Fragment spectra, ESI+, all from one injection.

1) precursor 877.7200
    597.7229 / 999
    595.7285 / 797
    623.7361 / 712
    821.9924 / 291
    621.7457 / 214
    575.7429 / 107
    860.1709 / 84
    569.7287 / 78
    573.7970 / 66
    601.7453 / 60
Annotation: The ion is C55H98NaO6+. A better scan would help confirm this. Retention 70.2 min.

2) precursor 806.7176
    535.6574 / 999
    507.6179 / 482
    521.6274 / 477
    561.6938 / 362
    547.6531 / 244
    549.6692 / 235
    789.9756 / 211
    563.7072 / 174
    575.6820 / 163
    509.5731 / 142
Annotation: The ion is C50H96NO6+. A better scan would help confirm this. Retention 69.5 min.

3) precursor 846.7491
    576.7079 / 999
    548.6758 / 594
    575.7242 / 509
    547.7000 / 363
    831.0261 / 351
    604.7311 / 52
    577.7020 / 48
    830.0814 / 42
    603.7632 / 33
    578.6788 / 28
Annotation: The ion is C53H100NO6+. A better scan would help confirm this. Retention 69.9 min.

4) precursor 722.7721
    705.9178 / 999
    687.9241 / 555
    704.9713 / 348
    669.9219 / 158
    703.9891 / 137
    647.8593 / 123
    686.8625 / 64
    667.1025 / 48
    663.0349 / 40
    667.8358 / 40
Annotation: Best ion formula, uncertain: C48H100NO2+. A better scan would help confirm this. Much of the strong signal is not assigned to this ion. Retention 69.9 min.

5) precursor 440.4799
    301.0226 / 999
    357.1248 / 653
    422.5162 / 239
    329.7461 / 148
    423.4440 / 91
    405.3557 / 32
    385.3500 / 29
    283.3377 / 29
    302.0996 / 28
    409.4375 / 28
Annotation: Best ion formula, uncertain: C29H62NO+. A better scan would help confirm this. Much of the strong signal is not assigned to this ion. Retention 70.0 min.

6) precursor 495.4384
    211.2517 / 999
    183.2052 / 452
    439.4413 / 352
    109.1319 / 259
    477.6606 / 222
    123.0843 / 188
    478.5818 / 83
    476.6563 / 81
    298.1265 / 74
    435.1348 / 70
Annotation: The ion is C31H59O4+. A better scan would help confirm this. Retention 69.9 min.

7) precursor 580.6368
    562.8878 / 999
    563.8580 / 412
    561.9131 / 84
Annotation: Best ion formula, uncertain: C39H82NO+. Retention 69.2 min.

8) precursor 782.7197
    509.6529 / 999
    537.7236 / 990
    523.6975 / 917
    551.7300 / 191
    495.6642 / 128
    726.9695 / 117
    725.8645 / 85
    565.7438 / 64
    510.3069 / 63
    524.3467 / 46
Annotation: Best ion formula, uncertain: C48H96NO6+. Retention 70.2 min.

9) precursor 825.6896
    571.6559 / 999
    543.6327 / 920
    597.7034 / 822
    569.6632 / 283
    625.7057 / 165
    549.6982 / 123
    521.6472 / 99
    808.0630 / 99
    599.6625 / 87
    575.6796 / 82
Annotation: The ion is C51H94NaO6+. A better scan would help confirm this. Retention 69.9 min.

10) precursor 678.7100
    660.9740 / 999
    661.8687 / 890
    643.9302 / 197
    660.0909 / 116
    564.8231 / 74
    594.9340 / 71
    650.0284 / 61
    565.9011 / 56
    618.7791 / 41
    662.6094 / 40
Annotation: Best ion formula, uncertain: C45H92NO2+. A better scan would help confirm this. Retention 69.1 min.

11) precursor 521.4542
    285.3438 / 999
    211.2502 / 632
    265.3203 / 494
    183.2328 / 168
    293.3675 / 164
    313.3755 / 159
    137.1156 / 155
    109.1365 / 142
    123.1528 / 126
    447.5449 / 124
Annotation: The ion is C33H61O4+. A better scan would help confirm this. Retention 69.9 min.

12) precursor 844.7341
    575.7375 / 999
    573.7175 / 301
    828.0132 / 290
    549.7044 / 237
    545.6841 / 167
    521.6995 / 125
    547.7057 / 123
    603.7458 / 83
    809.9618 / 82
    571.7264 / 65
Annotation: Best ion formula, uncertain: C53H98NO6+. Retention 69.8 min.

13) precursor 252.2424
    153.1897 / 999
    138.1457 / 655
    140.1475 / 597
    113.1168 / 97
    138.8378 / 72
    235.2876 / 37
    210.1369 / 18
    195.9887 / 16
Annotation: Best ion formula, uncertain: C15H30N3+. A better scan would help confirm this. Much of the strong signal is not assigned to this ion. Retention 70.1 min.

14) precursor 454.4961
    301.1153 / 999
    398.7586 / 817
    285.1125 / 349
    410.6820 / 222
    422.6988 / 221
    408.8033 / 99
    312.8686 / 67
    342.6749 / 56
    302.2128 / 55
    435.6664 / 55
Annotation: The ion is C30H64NO+. A better scan would help confirm this. Retention 70.0 min.

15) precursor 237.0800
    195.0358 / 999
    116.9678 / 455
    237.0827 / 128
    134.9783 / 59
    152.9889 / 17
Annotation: Likely calcium adduct ion: CaC8H21O3S+. Estimated probability 0.93. Retention 70.0 min.

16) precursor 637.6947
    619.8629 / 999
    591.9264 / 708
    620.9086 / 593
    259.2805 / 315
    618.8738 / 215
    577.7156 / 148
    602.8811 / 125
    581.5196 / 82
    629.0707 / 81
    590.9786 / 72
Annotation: Best ion formula, uncertain: C42H89N2O+. This ion alone may not settle the call. Retention 69.1 min.

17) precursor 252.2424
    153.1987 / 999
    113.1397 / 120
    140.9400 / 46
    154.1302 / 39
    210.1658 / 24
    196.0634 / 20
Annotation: The ion is C15H30N3+. A better scan would help confirm this. Much of the strong signal is not assigned to this ion. Retention 69.1 min.

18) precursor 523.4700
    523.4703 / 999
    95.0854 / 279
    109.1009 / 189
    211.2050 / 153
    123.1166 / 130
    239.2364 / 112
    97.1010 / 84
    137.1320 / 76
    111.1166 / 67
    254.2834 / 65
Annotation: Best ion formula, uncertain: C33H63O4+. Retention 69.8 min.
Annotated peaks: m/z 95.0854 C7H11+; m/z 97.1010 C7H13+; m/z 109.1009 C8H13+; m/z 111.1166 C8H15+; m/z 123.1166 C9H15+; m/z 137.1320 C10H17+; m/z 211.2050 C14H27O+; m/z 239.2364 C16H31O+; m/z 523.4703 C33H63O4+ (precursor)

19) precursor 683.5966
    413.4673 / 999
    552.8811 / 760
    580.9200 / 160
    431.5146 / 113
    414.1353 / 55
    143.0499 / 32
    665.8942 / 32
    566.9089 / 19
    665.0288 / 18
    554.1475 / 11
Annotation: Best ion formula, uncertain: C42H83O4S+. A better scan would help confirm this. Much of the strong signal is not assigned to this ion. Retention 69.8 min.

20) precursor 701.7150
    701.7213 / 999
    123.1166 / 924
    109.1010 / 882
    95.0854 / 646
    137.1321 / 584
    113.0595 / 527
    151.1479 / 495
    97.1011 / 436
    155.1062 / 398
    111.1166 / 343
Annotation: Candidate ion formulas, none certain: C48H93O2+ 0.90. Assuming C48H93O2+: main product ions: 155.1062 C9H15O2+, 151.1479 C11H19+, 137.1321 C10H17+, 123.1166 C9H15+, 113.0595 C6H9O2+, 111.1166 C8H15+, 109.1010 C8H13+, 97.1011 C7H13+, 95.0854 C7H11+. Retention 69.3 min.

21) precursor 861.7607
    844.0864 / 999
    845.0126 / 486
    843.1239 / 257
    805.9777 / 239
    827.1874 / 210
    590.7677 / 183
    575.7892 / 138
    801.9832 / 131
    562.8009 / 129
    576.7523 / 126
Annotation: Best ion formula, uncertain: C53H101N2O6+. This ion alone may not settle the call. Retention 69.9 min.

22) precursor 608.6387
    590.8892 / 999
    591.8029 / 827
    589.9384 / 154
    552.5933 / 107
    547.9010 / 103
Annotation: Reads as inorganic or metal-containing ion. A better scan would help confirm this. Estimated probability 0.63. Retention 69.2 min.

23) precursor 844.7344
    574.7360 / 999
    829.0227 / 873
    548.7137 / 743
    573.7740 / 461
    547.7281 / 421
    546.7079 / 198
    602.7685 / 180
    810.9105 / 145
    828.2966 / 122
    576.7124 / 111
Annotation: Best ion formula, uncertain: C53H98NO6+. A better scan would help confirm this. Retention 69.3 min.

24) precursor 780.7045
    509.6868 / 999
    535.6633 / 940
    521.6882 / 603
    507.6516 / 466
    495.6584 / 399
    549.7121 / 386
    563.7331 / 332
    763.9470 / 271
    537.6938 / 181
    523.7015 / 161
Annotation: Best ion formula, uncertain: C48H94NO6+. Retention 69.4 min.

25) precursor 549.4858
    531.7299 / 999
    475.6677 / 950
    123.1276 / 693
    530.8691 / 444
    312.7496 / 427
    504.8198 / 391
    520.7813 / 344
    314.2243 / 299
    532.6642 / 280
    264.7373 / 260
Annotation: The ion is C35H65O4+. A better scan would help confirm this. Retention 69.8 min.

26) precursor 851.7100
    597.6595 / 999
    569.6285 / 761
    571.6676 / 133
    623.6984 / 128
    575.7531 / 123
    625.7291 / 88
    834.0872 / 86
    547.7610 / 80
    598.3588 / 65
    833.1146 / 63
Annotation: The ion is C53H96NaO6+. A better scan would help confirm this. Retention 70.0 min.

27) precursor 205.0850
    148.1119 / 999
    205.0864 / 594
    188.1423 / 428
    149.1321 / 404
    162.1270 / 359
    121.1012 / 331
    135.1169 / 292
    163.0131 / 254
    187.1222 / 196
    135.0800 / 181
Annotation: Best ion formula, uncertain: C12H13O3+. Possibly formed in the source. Retention 69.1 min.

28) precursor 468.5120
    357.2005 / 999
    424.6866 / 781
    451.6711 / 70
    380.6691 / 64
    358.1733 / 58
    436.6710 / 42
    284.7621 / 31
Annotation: Best ion formula, uncertain: C31H66NO+. Retention 70.2 min.

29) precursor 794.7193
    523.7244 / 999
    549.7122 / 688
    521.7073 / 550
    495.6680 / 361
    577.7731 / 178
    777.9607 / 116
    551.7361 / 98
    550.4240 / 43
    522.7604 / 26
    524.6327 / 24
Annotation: Best ion formula, uncertain: C49H96NO6+. Retention 70.0 min.

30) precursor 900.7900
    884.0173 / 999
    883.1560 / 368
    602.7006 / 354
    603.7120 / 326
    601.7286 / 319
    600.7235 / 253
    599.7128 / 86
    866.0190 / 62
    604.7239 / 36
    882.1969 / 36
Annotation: Best ion formula, uncertain: C57H104NO6+. What was isolated is the M+2 isotope of that ion. Retention 70.3 min.

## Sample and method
Source: Homo sapiens
Mass spectrometer: LTQ Orbitrap Velos
Sample: treatment: icMERS-CoV infection; time: 12 h; method: lipidomics LC-MS/MS positive mode, HSS T3 column, LTQ Orbitrap Velos; material: primary human airway epithelial cells
Dataset: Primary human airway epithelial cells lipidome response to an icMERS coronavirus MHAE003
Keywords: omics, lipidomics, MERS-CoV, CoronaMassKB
